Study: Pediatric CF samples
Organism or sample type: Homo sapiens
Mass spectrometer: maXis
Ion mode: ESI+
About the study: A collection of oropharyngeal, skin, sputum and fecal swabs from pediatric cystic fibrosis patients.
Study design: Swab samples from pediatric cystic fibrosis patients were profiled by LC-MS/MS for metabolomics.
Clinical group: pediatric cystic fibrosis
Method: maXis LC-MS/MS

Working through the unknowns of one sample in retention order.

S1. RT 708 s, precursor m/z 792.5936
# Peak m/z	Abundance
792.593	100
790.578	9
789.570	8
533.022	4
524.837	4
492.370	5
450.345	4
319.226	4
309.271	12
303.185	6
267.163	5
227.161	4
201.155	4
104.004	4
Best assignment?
Composition C44H83NNaO9+; not identified further. This ion alone may not settle the call.

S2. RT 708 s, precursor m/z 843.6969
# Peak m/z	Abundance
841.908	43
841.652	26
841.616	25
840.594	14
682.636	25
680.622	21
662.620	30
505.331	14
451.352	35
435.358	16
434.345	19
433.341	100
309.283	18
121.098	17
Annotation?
Best ion formula, uncertain: C58H92NaO2+. This scan alone may not settle the call.

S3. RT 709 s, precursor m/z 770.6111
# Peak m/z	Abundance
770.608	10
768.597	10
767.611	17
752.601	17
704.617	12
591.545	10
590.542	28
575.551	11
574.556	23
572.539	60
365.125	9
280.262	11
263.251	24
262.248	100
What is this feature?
Composition C44H84NO9+; not identified further.

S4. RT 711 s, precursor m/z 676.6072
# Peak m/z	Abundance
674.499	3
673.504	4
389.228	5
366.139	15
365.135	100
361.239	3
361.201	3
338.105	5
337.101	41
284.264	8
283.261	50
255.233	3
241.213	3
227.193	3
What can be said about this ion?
Best ion formula, uncertain: C39H82NO7+.

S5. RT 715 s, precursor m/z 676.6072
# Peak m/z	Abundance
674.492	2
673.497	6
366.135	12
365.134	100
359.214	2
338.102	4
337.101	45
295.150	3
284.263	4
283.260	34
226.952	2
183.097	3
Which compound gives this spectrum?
Best ion formula, uncertain: C39H82NO7+.

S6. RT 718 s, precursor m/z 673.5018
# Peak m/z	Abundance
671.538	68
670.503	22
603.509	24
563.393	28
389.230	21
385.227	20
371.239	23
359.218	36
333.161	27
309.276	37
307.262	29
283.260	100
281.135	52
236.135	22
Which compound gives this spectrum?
No confident formula. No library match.

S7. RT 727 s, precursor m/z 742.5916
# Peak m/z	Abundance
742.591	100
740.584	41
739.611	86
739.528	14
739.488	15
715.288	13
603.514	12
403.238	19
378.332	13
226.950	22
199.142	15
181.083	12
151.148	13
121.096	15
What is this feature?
By mass alone: 151.148 C11H19+, 121.096 C4H13N2O2+. No confident formula. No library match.

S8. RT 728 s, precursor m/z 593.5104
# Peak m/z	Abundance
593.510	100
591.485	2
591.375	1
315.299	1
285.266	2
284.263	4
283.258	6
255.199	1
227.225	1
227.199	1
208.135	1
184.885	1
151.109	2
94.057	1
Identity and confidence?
Best ion formula, uncertain: C35H70NaO5+. This ion alone may not settle the call.

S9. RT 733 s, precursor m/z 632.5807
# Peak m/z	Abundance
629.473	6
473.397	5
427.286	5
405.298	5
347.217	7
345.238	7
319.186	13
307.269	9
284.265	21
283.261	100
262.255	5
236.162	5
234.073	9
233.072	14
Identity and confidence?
Tentatively CCCCCCCCCCCCCCCC(=O)OCCOCCOCCOCCOCCCCCCCCCCCCC or a related isomer (C37H74O6, [M+NH4]+). Class: Fatty Acyls. This scan alone may not settle the call.
Peak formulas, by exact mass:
283.261: C18H35O2+
Chance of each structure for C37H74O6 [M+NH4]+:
CCCCCCCCCCCCCCCC(=O)OCCOCCOCCOCCOCCCCCCCCCCCCC (0.36)
not listed (0.64)

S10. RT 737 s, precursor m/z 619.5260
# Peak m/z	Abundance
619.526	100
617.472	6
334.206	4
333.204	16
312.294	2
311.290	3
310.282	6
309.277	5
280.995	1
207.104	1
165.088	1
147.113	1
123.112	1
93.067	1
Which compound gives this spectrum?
Best ion formula, uncertain: C39H71O5+. This scan alone may not settle the call.

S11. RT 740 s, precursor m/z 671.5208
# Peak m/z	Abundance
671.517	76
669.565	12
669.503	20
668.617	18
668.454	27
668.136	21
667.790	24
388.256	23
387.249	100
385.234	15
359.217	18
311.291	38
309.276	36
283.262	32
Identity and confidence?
No confident formula. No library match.

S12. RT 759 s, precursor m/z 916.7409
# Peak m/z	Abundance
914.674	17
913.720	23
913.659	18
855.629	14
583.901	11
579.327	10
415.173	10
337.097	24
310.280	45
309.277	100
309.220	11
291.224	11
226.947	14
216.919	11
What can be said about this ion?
Best ion formula, uncertain: C59H98NO6+. This scan alone may not settle the call.

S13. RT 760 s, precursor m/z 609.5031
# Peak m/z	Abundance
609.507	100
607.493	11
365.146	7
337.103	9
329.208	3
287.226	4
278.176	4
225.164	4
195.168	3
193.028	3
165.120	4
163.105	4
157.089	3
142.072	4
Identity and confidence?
Best ion formula, uncertain: C37H69O6+. This scan alone may not settle the call.

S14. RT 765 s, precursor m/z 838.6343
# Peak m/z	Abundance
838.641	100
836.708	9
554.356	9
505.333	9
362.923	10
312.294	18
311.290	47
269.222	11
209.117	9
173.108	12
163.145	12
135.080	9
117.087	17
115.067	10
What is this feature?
By mass alone: 135.080 C9H11O+. No confident formula. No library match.

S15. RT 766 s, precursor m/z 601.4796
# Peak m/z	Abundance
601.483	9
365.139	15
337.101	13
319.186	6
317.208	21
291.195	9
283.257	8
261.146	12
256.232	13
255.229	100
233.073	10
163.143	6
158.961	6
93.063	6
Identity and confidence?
Best ion formula, uncertain: C38H65O5+. This scan alone may not settle the call. Much of the strong signal is not assigned to this ion.
